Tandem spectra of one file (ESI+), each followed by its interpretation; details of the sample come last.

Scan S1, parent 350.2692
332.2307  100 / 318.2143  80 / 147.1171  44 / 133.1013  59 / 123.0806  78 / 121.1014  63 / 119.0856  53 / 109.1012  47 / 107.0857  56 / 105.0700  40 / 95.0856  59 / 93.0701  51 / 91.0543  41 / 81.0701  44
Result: Ion C21H36NO3+, likely [M+NH4]+ of C21H32O3; structure open. Observed at 624 s.
Annotated peaks: 81.0701 C6H9+; 91.0543 C7H7+; 93.0701 C7H9+; 95.0856 C7H11+; 105.0700 C8H9+; 107.0857 C8H11+; 109.1012 C8H13+; 119.0856 C9H11+; 147.1171 C11H15+

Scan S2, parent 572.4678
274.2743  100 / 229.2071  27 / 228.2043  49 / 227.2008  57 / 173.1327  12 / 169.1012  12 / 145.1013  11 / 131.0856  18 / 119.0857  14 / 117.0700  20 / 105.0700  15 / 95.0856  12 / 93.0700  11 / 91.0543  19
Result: Tentative composition C36H62NO4+. Observed at 626 s.
Annotated peaks: 91.0543 C7H7+; 93.0700 C7H9+; 95.0856 C7H11+; 105.0700 C8H9+; 117.0700 C9H9+; 119.0857 C9H11+; 131.0856 C10H11+; 145.1013 C11H13+; 169.1012 C13H13+; 173.1327 C13H17+; 227.2008 C14H27O2+; 274.2743 C16H36NO2+

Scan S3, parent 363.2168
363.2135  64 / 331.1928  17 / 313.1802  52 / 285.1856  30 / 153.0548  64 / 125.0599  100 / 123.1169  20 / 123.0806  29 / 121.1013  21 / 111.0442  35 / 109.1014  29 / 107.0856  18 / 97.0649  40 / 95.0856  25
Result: Formula candidates: C21H31O5+, score 0.86. If right, neutral C21H30O5, [M+H]+. If C21H31O5+: fragment formulas: 313.1802 C20H25O3+, 285.1856 C19H25O2+, 153.0548 C8H9O3+, 125.0599 C7H9O2+, 123.1169 C9H15+, 111.0442 C6H7O2+, 109.1014 C8H13+, 107.0856 C8H11+, 97.0649 C6H9O+, 95.0856 C7H11+. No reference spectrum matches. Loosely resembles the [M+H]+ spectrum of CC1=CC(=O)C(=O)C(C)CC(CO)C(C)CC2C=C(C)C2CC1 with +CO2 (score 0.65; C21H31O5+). Observed at 628 s.

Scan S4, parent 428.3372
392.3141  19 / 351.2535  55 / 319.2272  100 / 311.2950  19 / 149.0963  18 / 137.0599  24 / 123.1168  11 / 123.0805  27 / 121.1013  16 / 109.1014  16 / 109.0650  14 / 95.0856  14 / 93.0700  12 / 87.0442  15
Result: Ion C24H46NO5+, likely [M+NH4]+ of C24H42O5; structure open. This scan alone may not settle the call. Observed at 629 s.
Annotated peaks: 87.0442 C4H7O2+; 93.0700 C7H9+; 95.0856 C7H11+; 109.0650 C7H9O+; 109.1014 C8H13+; 123.1168 C9H15+; 137.0599 C8H9O2+; 149.0963 C10H13O+; 311.2950 C20H39O2+; 351.2535 C21H35O4+

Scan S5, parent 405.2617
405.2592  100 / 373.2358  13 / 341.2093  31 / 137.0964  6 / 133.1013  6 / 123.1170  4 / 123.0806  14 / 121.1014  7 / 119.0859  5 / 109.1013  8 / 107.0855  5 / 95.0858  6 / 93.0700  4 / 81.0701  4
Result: Ion C22H38NaO5+, likely [M+Na]+ of C22H38O5; structure open. Observed at 630 s.
Annotated peaks: 81.0701 C6H9+; 93.0700 C7H9+; 95.0858 C7H11+; 107.0855 C8H11+; 109.1013 C8H13+; 119.0859 C9H11+; 123.1170 C9H15+; 373.2358 C21H34NaO4+; 405.2592 C22H38NaO5+ (precursor)
Chance of each structure for C22H38O5 [M+Na]+: 15% CCCCCC(C=CC1C(OC)CC(O)C1CC=CCCCC(=O)O)OC; 9% COC1(C=CCCCCCCO)CCCC1(CC=CCCCC(=O)O)OC; 4% COC1CCC(CC=CCCCC(=O)O)(OC)C1C=CCCCCCCO; 72% other

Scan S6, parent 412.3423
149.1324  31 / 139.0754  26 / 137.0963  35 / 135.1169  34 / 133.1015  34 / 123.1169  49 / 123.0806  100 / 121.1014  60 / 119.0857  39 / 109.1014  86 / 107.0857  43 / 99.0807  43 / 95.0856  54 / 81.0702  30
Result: Tentative composition C24H46NO4+. This spectrum alone may not be enough to confirm it. Observed at 631 s.
Annotated peaks: 81.0702 C6H9+; 95.0856 C7H11+; 99.0807 C6H11O+; 107.0857 C8H11+; 109.1014 C8H13+; 119.0857 C9H11+; 123.1169 C9H15+; 135.1169 C10H15+; 139.0754 C8H11O2+; 149.1324 C11H17+

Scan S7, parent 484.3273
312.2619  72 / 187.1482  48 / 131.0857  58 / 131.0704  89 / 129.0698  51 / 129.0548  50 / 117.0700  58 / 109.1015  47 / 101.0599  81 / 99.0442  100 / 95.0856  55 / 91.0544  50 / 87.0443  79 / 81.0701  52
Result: Tentative composition C26H46NO7+. Observed at 632 s.
Annotated peaks: 81.0701 C6H9+; 87.0443 C4H7O2+; 91.0544 C7H7+; 95.0856 C7H11+; 99.0442 C5H7O2+; 101.0599 C5H9O2+; 109.1015 C8H13+; 117.0700 C9H9+; 129.0548 C6H9O3+; 129.0698 C10H9+; 131.0704 C6H11O3+; 131.0857 C10H11+; 187.1482 C14H19+

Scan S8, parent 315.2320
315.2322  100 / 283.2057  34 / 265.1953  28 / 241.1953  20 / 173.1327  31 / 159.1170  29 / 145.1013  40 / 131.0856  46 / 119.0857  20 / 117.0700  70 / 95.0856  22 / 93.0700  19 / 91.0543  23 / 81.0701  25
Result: Tentatively the lipid FA 20:5;O methyl ester (C21H32O3, [M+H-H2O]+). Observed at 635 s.
Annotated peaks: 81.0701 C6H9+; 91.0543 C7H7+; 93.0700 C7H9+; 95.0856 C7H11+; 117.0700 C9H9+; 119.0857 C9H11+; 131.0856 C10H11+; 145.1013 C11H13+; 159.1170 C12H15+; 173.1327 C13H17+; 241.1953 C18H25+; 265.1953 C20H25+; 283.2057 C20H27O+; 315.2322 C21H31O2+ (precursor)

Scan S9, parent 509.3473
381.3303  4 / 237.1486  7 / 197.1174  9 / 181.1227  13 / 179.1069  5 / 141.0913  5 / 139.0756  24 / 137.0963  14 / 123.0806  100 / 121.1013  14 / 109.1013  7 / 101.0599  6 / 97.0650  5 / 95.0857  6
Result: Tentative composition C29H49O7+. Observed at 637 s.
Annotated peaks: 95.0857 C7H11+; 97.0650 C6H9O+; 101.0599 C5H9O2+; 109.1013 C8H13+; 139.0756 C8H11O2+; 141.0913 C8H13O2+; 179.1069 C11H15O2+; 181.1227 C11H17O2+; 197.1174 C11H17O3+; 237.1486 C14H21O3+

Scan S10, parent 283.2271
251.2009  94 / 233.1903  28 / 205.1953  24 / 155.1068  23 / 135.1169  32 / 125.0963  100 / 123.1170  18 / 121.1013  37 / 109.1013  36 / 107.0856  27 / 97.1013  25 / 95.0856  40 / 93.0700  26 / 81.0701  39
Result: Tentatively the lipid FA 16:2;O methyl ester (C17H30O3, [M+H]+). Observed at 640 s.
Annotated peaks: 81.0701 C6H9+; 93.0700 C7H9+; 95.0856 C7H11+; 97.1013 C7H13+; 107.0856 C8H11+; 109.1013 C8H13+; 123.1170 C9H15+; 125.0963 C8H13O+; 135.1169 C10H15+; 155.1068 C9H15O2+; 205.1953 C15H25+; 233.1903 C16H25O+; 251.2009 C16H27O2+

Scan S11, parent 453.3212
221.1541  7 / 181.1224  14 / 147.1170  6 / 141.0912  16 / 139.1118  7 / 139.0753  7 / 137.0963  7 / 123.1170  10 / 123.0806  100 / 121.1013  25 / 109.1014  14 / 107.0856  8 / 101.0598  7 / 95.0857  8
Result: Tentative composition C26H45O6+. Observed at 643 s.
Annotated peaks: 95.0857 C7H11+; 101.0598 C5H9O2+; 107.0856 C8H11+; 109.1014 C8H13+; 123.1170 C9H15+; 139.0753 C8H11O2+; 139.1118 C9H15O+; 141.0912 C8H13O2+; 147.1170 C11H15+; 181.1224 C11H17O2+; 221.1541 C14H21O2+

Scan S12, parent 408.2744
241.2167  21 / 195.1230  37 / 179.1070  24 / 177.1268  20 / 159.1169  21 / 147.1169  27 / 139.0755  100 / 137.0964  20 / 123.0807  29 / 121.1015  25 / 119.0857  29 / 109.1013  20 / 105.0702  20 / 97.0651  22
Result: Tentative composition C23H38NO5+. Observed at 643 s.
Annotated peaks: 97.0651 C6H9O+; 105.0702 C8H9+; 109.1013 C8H13+; 119.0857 C9H11+; 139.0755 C8H11O2+; 147.1169 C11H15+; 159.1169 C12H15+; 177.1268 C12H17O+; 179.1070 C11H15O2+; 195.1230 C8H19O5+; 241.2167 C15H29O2+

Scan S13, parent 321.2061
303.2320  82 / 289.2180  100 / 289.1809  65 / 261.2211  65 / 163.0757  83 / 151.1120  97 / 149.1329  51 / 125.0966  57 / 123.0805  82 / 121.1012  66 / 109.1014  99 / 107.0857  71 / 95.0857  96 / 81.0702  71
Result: Ion C19H29O4+, likely [M+H]+ of C19H28O4; structure open. Observed at 647 s.
Annotated peaks: 81.0702 C6H9+; 95.0857 C7H11+; 107.0857 C8H11+; 109.1014 C8H13+; 125.0966 C8H13O+; 149.1329 C11H17+; 151.1120 C10H15O+; 163.0757 C10H11O2+; 289.1809 C18H25O3+

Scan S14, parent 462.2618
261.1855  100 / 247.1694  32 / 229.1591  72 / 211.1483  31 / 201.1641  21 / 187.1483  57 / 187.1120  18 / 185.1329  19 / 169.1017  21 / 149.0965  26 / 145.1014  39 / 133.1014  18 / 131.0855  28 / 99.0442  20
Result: Small ions: 169.1017 C13H13+, 149.0965 C10H13O+, 145.1014 C11H13+, 131.0855 C10H11+, 99.0442 C5H7O2+. Formula candidates: C22H41NO7P+, score 0.44. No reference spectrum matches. Observed at 648 s.

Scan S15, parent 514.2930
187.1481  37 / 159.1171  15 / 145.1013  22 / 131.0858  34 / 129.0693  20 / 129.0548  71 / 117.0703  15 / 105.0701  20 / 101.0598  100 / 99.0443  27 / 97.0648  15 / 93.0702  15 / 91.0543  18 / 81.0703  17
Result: Small ions: 159.1171 C12H15+, 145.1013 C11H13+, 131.0858 C10H11+, 129.0548 C6H9O3+, 117.0703 C9H9+, 105.0701 C8H9+, 101.0598 C5H9O2+, 99.0443 C5H7O2+, 97.0648 C6H9O+, 93.0702 C7H9+, 91.0543 C7H7+, 81.0703 C6H9+. Possible markers: 91.0543 (benzyl or tropylium). Formula candidates: C26H45NO7P+, score 0.46. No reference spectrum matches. Observed at 654 s.

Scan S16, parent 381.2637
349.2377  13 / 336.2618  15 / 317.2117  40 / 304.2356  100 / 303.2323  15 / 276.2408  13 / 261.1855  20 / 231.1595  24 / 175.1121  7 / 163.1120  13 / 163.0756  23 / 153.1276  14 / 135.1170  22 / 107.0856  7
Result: Tentative composition C22H37O5+. This ion alone may not settle the call. Observed at 654 s.
Annotated peaks: 107.0856 C8H11+; 135.1170 C10H15+; 153.1276 C10H17O+; 163.0756 C10H11O2+; 163.1120 C11H15O+; 175.1121 C12H15O+; 231.1595 C12H23O4+; 261.1855 C17H25O2+; 303.2323 C20H31O2+; 317.2117 C20H29O3+; 349.2377 C21H33O4+

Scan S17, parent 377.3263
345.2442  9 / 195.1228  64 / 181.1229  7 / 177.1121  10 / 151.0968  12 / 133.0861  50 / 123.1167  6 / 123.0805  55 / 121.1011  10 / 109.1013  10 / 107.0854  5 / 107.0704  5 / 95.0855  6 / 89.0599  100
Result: Tentatively 2-[2-[2-(2-tridecoxyethoxy)ethoxy]ethoxy]ethanol, CCCCCCCCCCCCCOCCOCCOCCOCCO or a related isomer (C21H44O5, [M+H]+). Likely class: Organooxygen compounds. Observed at 656 s.
Annotated peaks: 95.0855 C7H11+; 107.0704 C4H11O3+; 107.0854 C8H11+; 109.1013 C8H13+; 123.1167 C9H15+; 151.0968 C6H15O4+; 181.1229 C11H17O2+; 195.1228 C8H19O5+
Chance of each structure for C21H44O5 [M+H]+: 50% 2-[2-[2-(2-tridecoxyethoxy)ethoxy]ethoxy]ethanol, CCCCCCCCCCCCCOCCOCCOCCOCCO; 50% other

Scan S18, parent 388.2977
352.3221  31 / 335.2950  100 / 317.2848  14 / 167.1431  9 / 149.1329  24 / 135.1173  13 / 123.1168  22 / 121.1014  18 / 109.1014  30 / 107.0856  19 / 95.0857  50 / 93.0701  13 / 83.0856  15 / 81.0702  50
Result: Mass differences fit HCl to 352.3221. Small ions: 167.1431 C11H19O+, 149.1329 C11H17+, 135.1173 C10H15+, 123.1168 C9H15+, 109.1014 C8H13+, 107.0856 C8H11+, 95.0857 C7H11+, 93.0701 C7H9+, 83.0856 C6H11+, 81.0702 C6H9+. Formula candidates: C21H43NO3P+, score 0.09. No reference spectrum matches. Observed at 657 s.

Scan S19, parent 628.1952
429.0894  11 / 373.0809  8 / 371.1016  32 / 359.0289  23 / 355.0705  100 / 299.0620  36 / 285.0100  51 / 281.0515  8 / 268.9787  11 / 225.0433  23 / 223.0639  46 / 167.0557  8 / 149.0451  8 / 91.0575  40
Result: Likely siloxane background ion. Observed at 685 s.

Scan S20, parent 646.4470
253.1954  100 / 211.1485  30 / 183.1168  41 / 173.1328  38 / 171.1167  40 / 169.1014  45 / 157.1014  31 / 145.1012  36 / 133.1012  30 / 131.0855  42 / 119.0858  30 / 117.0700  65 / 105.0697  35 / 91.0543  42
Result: Tentative composition C41H60NO5+. Observed at 704 s.
Annotated peaks: 91.0543 C7H7+; 105.0697 C8H9+; 117.0700 C9H9+; 119.0858 C9H11+; 131.0855 C10H11+; 145.1012 C11H13+; 157.1014 C12H13+; 169.1014 C13H13+; 171.1167 C13H15+; 173.1328 C13H17+; 183.1168 C14H15+; 211.1485 C16H19+; 253.1954 C19H25+

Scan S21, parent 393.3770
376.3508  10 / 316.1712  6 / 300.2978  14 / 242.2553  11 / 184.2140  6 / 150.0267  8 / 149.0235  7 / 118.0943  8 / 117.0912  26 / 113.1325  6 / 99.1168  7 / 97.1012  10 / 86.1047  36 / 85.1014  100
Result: Ion C22H50NO4+, likely [M+NH4]+ of C22H46O4; structure open. Likely class: Organooxygen compounds. The selected precursor is its M+1 isotope peak. Observed at 706 s.

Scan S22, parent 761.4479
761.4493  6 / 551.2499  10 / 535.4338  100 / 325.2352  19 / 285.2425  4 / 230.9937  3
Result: Probably SQDG 28:0, C37H70O12S, as [M+Na]+. Observed at 779 s.
Annotated peaks: 285.2425 C17H33O3+; 325.2352 C17H34NaO4+; 535.4338 C31H60NaO5+; 551.2499 C23H44NaO11S+; 761.4493 C37H70NaO12S+ (precursor)

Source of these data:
Species: Pseudo-nitzschia cuspidata
Mass spectrometer: Q Exactive
Run details: treatment: jasmonic acid; method: Q Exactive
Data set: 220420 PcuspJA EnvMetabOrbi
